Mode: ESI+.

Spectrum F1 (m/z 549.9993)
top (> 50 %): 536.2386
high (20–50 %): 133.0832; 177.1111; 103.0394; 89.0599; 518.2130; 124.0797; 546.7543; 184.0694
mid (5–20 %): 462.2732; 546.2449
Small ions: 103.0394 C4H7O3+, 89.0599 C4H9O2+. tR 4.4 min.

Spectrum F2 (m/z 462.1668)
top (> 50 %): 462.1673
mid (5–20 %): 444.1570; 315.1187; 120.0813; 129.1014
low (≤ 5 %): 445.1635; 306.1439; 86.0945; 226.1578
Small ions: 120.0813 C8H10N+. Tentative formulas, best first: C20H29N3NaO6S+ (score 0.17, explains 91%). tR 3.8 min.

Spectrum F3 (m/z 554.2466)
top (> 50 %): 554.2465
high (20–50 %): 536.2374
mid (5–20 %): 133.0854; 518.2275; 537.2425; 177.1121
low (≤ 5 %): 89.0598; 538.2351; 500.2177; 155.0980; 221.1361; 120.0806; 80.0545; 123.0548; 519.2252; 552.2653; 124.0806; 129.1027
Small ions: 129.1027 C6H13N2O+, 120.0806 C8H10N+, 89.0598 C4H9O2+. Tentative formulas, best first: C27H35F3N3O6+ (score 0.11, explains 80%). tR 4.0 min.

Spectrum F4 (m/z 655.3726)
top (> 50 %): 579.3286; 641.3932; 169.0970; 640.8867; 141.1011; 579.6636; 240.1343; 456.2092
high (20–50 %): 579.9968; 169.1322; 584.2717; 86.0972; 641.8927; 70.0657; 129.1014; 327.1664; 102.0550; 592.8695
Small ions: 169.0970 C8H13N2O2+, 102.0550 C4H8NO2+, 70.0657 C4H8N+. tR 3.8 min.

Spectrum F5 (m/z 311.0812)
top (> 50 %): 156.0761 [C6H10N3O2+ from *Nc1cc(OC)nc(OC)n1]
high (20–50 %): 108.0442 [C6H6NO+]; 156.0107 [C6H6NO2S+ from *S(=O)(=O)c1ccc(N)cc1]
mid (5–20 %): 311.0804 [C12H15N4O4S+ precursor]; 154.0613 [C6H8N3O2+ from *Nc1cc(OC)nc(OC)n1]; 245.1009; 173.0576; 155.0690; 157.0791; 218.0241; 92.0497 [C6H6N+ from *c1ccc(N)cc1]; 230.0785; 141.0523
low (≤ 5 %): 127.0503; 157.0466; 157.0132; 126.0666; 109.0477
Likely Sulfadimethoxine, COc1cc(NS(=O)(=O)c2ccc(N)cc2)nc(OC)n1 (C12H14N4O4S, [M+H]+). Estimated probability 0.79. tR 3.9 min.
Ranked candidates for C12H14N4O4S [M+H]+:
  Sulfadimethoxine, COc1cc(NS(=O)(=O)c2ccc(N)cc2)nc(OC)n1 (79%)
  sulphamoprine, COc1cc(OC)nc(NS(=O)(=O)c2ccc(N)cc2)n1 (9%)
  Sulfadoxine, COc1ncnc(NS(=O)(=O)c2ccc(N)cc2)c1OC (5%)
  none of these (7%)

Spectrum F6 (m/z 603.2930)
top (> 50 %): 155.0095 [C3H8O5P+]
high (20–50 %): 287.2376 [C20H31O+]; 133.0996; 269.2253 [C20H29+]; 203.1779; 361.2738 [C23H37O3+]; 98.9845 [H4O4P+]
mid (5–20 %): 147.1154; 121.1011 [C9H13+]; 189.1638 [C14H21+]; 288.2423; 185.1319 [C14H17+]; 171.1163 [C13H15+]; 119.0851 [C9H11+]; 157.0991; 131.0843 [C10H11+]; 270.2308; 107.0853 [C8H11+]
Best ion formula, uncertain: C29H48O11P+. Estimated probability 0.69. tR 6.1 min.

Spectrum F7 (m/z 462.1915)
top (> 50 %): 177.0326
high (20–50 %): 162.0212 [C5H8NO3S+]; 130.0498 [C5H8NO3+]; 230.1206 [C11H20NO2S+]; 179.0476 [C5H11N2O3S+]; 231.0427
mid (5–20 %): 178.0363; 243.0430; 131.0466 [C7H5N3+•]; 288.0620; 333.1508; 155.1055 [C9H15O2+]; 145.0607 [C5H9N2O3+]; 142.0323 [C6H8NOS+]; 306.0712; 137.0929; 387.1584 [C17H27N2O6S+ (loss of C2H5NO2)]; 144.0104 [C5H6NO2S+]
C19H32N3O8S+; most likely C19H31N3O8S as [M+H]+. No structure assigned. Likely class: Carboxylic acids and derivatives. Estimated probability 0.83. tR 3.6 min.

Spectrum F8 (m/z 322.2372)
top (> 50 %): 322.2372 [C19H32NO3+ precursor]
high (20–50 %): 290.2115 [C18H28NO2+ (loss of CH4O)]
mid (5–20 %): 262.2174; 291.2142; 179.1296 [C11H17NO+•]; 136.0760 [C8H10NO+ (loss of C11H22O2)]
low (≤ 5 %): 122.0587; 123.0696; 192.1393; 206.1509; 263.2187; 178.1207; 109.1009
C19H32NO3+; most likely C19H31NO3 as [M+H]+. No structure assigned. This scan alone may not settle the call. Estimated probability 0.90. tR 4.8 min.
Ranked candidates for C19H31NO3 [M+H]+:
  Penicolinate D, COC(=O)c1ccc(CCCCCCCCCCC(C)O)cn1 (9%)
  CCCCCCCCC1CCC(O)c2[nH]c(C)c(OC)c(=O)c21 (3%)
  none of these (88%)

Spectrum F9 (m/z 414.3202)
top (> 50 %): 119.0846 [C9H11+]
mid (5–20 %): 135.0791; 120.0894; 107.0865; 85.0287 [C4H5O2+]; 414.3156 [C23H44NO5+ precursor]
low (≤ 5 %): 144.1015 [C7H14NO2+]; 103.0525; 109.0982
Best ion formula, uncertain: C23H44NO5+. This scan alone may not settle the call. Estimated probability 0.85. tR 5.8 min.

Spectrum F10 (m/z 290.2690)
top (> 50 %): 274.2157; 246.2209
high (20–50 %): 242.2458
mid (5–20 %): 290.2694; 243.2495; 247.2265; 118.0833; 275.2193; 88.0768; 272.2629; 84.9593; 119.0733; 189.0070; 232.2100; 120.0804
Composition C16H36NO3+; not identified further. This scan alone may not settle the call. tR 5.3 min.

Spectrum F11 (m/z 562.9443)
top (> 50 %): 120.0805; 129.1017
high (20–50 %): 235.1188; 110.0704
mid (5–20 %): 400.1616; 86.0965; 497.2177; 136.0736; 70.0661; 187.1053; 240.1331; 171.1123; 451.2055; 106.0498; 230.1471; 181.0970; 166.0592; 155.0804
Small ions: 120.0805 C8H10N+, 110.0704 C5H8N3+, 106.0498 C3H8NO3+, 86.0965 C5H12N+. tR 3.6 min.

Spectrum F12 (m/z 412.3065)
top (> 50 %): 341.2468 [C23H33O2+ (loss of H9NO3)]
high (20–50 %): 342.2504
mid (5–20 %): 323.2370 [C23H31O+ (loss of H11NO4)]; 359.2571 [C23H35O3+ (loss of 2 H2O + NH3)]; 213.1655; 281.2292; 231.1397; 173.1310; 213.1279 [C15H17O+ (loss of C8H25NO4)]
low (≤ 5 %): 233.1496; 171.1160 [C13H15+]; 227.1787; 159.1134; 199.1486 [C15H19+]; 187.1465; 343.2563; 185.1331; 147.1152
Best ion formula, uncertain: C23H42NO5+. This ion alone may not settle the call. Estimated probability 0.80. tR 4.9 min.

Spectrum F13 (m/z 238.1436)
top (> 50 %): 178.1223 [C11H16NO+ (loss of C2H4O2)]
high (20–50 %): 136.1120 [C9H14N+ (loss of C4H6O3)]
mid (5–20 %): 148.0750 [C9H10NO+ (loss of C4H10O2)]; 109.0645 [C7H9O+ (loss of C6H11NO2)]; 238.1428 [C13H20NO3+ precursor]; 179.1252; 119.0848 [C9H11+ (loss of C4H9NO3)]
low (≤ 5 %): 150.1283 [C10H16N+ (loss of C3H4O3)]; 137.0938; 108.0815; 121.0880; 149.0809; 162.0913; 137.1142; 91.0554; 94.0654; 109.1005; 135.1044
C13H20NO3+; most likely C13H19NO3 as [M+H]+. No structure assigned. Estimated probability 0.86. tR 4.9 min.

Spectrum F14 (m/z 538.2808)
top (> 50 %): 148.0036
high (20–50 %): 502.2599
mid (5–20 %): 484.2468; 520.2714 [C26H43NNaO6S+ (loss of H2O)]; 503.2640; 536.2334; 413.2633 [C24H38NaO4+ (loss of C2H7NO3S)]; 538.2779 [C26H45NNaO7S+ precursor]
low (≤ 5 %): 149.9990 [C5H5NNaOS+]; 149.0052; 485.2506; 521.2714; 337.2526; 395.2612; 376.2600; 518.2251; 482.2791; 504.2610
C26H45NNaO7S+; most likely C26H45NO7S as [M+Na]+. No structure assigned. Likely class: Steroids and steroid derivatives. Estimated probability 0.98. tR 4.0 min.
Ranked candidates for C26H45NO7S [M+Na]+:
  taurohyocholic acid, CC(CCC(=O)NCCS(=O)(=O)O)C1CCC2C3C(O)C(O)C4CC(O)CCC4(C)C3CCC12C (30%)
  CC(CCC(=O)NCCS(=O)(=O)O)C1CCC2C3C(O)CC4CC(O)CCC4(C)C3C(O)CC12C (4%)
  CC(CCC(=O)NCCS(=O)(=O)O)C1CCC2C3CC(O)C4CC(O)CCC4(C)C3CC(O)C12C (4%)
  none of these (62%)

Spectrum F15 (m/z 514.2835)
top (> 50 %): 335.2373 [C24H31O+ (loss of C2H13NO6S)]
high (20–50 %): 353.2468 [C24H33O2+ (loss of C2H11NO5S)]; 460.2518 [C26H38NO4S+ (loss of 3 H2O)]; 478.2630 [C26H40NO5S+ (loss of 2 H2O)]; 227.1424 [C16H19O+]; 317.2262 [C24H29+ (loss of C2H15NO7S)]; 336.2408; 126.0217 [C2H8NO3S+]
mid (5–20 %): 253.1586 [C18H21O+]; 199.1479 [C15H19+]; 461.2544; 354.2509; 208.0641 [C7H14NO4S+ from *C(C)CCC(=O)NCCS(=O)(=O)O]; 479.2666; 235.1477 [C18H19+]; 496.2727 [C26H42NO6S+ (loss of H2O)]; 225.1642 [C17H21+]; 307.2415 [C23H31+]
Likely 7-oxo-taurodeoxycholate, CC(CCC(=O)NCCS(=O)(=O)O)C1CCC2C3C(=O)CC4CC(O)CCC4(C)C3CC(O)C12C (C26H43NO7S, [M+H]+). Estimated probability 0.70. tR 4.1 min.
Ranked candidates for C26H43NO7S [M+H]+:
  7-oxo-taurodeoxycholate, CC(CCC(=O)NCCS(=O)(=O)O)C1CCC2C3C(=O)CC4CC(O)CCC4(C)C3CC(O)C12C (70%)
  none of these (30%)

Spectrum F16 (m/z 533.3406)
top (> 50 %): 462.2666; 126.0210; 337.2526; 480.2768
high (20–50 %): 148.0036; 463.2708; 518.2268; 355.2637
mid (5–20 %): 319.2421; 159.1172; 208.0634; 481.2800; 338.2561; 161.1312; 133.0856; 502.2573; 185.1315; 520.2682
Small ions: 159.1172 C12H15+, 133.0856 C6H13O3+. tR 4.0 min.

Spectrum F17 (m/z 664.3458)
top (> 50 %): 361.2737 [C23H37O3+]; 188.0907 [C8H14NO4+]; 580.3038 [C30H47NO8P+ (loss of CH8O4)]
high (20–50 %): 152.0697 [C8H10NO2+]; 362.2775; 581.3068; 562.2946 [C23H49NO12P+ (loss of C8H6)]
mid (5–20 %): 206.1017 [C8H16NO5+]; 294.0740; 122.0601 [C7H8NO+]; 220.0358 [C7H11NO5P+]; 610.3141 [C31H49NO9P+ (loss of 3 H2O)]; 628.3256 [C31H51NO10P+ (loss of 2 H2O)]; 140.0696 [C7H10NO2+]; 170.0803 [C8H12NO3+]; 563.2957; 622.0251; 629.3278
C31H55NO12P+; most likely C31H54NO12P as [M+H]+. No structure assigned. Estimated probability 0.81. tR 6.1 min.
Ranked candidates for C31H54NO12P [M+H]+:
  CCCCCC=CCC=CCC=CCC=CCCCC(=O)OC(CO)COP(=O)(O)OCCNCC1(O)OCC(O)C(O)C1O (in silico) (13%)
  CCCCCC=CCC=CCC=CCC=CCCCC(=O)OCC(O)COP(=O)(O)OCCNCC1(O)OCC(O)C(O)C1O (in silico) (6%)
  none of these (81%)

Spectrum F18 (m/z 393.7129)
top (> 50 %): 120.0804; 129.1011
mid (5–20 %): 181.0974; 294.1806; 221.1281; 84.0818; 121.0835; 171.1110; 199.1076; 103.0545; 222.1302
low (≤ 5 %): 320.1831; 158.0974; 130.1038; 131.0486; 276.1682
Small ions: 120.0804 C8H10N+, 103.0545 C8H7+. tR 3.9 min.

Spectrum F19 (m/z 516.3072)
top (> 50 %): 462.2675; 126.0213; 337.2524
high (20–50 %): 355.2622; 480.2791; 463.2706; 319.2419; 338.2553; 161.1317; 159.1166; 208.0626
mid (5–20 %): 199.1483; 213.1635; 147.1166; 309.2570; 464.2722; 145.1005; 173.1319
Small ions: 173.1319 C13H17+, 161.1317 C12H17+, 159.1166 C12H15+, 147.1166 C11H15+, 145.1005 C11H13+. tR 4.0 min.

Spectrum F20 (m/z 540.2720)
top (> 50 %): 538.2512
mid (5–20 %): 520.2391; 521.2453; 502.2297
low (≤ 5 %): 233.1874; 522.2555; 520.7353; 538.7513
Best ion formula, uncertain: C26H42N3O7S+. This scan alone may not settle the call. Much of the strong signal is not assigned to this ion. tR 4.8 min.

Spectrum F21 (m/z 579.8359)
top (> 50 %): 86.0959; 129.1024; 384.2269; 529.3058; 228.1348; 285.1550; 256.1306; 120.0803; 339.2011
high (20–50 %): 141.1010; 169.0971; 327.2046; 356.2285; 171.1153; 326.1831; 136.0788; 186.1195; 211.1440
Small ions: 129.1024 C6H13N2O+, 120.0803 C8H10N+, 86.0959 C5H12N+. tR 3.7 min.

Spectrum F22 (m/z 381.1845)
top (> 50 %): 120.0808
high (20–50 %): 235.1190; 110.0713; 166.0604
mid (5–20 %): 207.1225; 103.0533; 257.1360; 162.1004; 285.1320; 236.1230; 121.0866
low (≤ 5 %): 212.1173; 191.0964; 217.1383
Small ions: 120.0808 C8H10N+, 103.0533 C8H7+. tR 3.6 min.

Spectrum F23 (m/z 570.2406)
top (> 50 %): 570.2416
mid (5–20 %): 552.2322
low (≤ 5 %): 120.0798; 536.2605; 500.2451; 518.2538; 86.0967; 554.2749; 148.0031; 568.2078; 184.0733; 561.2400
Small ions: 120.0798 C8H10N+, 86.0967 C5H12N+. tR 4.1 min.

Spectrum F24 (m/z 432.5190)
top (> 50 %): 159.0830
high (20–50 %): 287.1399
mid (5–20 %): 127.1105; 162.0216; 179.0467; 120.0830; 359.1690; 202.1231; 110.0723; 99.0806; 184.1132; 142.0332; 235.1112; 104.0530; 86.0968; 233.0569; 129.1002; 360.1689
Small ions: 99.0806 C6H11O+, 86.0968 C5H12N+. tR 3.6 min.

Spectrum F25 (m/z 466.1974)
top (> 50 %): 466.1980 [C25H28N3O6+ precursor]; 406.1780
high (20–50 %): 304.1162 [C16H18NO5+ (loss of C9H10N2O)]; 285.1239 [C16H17N2O3+ (loss of C9H11NO3)]; 407.1790
mid (5–20 %): 393.1663 [C22H23N3O4+•]; 163.0873; 297.1251 [C20H15N3+•]; 391.1489; 389.1466; 259.1057 [C11H17NO6+•]; 271.1039 [C12H17NO6+•]; 392.1607 [C22H22N3O4+ (loss of C3H6O2)]; 331.1292 [C17H19N2O5+ (loss of C8H9NO)]; 319.1248; 404.1553; 343.1267 [C18H19N2O5+ (loss of C7H9NO)]; 333.1474 [C22H21O3+ (loss of C3H7N3O3)]
C25H28N3O6+; most likely C25H27N3O6 as [M+H]+. No structure assigned. Likely class: Tetrapyrroles and derivatives. Estimated probability 0.95. tR 4.6 min.
Ranked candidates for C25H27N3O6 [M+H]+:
  Uroerythrin, C=CC1=C(C)C(=O)N=C1C=c1[nH]c(=Cc2[nH]c(O)c(C)c2CCC(=O)O)c(CCC(=O)O)c1C (29%)
  C=CC1=C(C)C(=Cc2[nH]c(C=C3NC(=O)C(C)=C3CCC(=O)O)c(CCC(=O)O)c2C)NC1=O (25%)
  none of these (46%)

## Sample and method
Species: Mus musculus
Instrument: impact
Method: C18 RP-UHPLC, Bruker Maxis Impact, positive mode LC-MS/MS
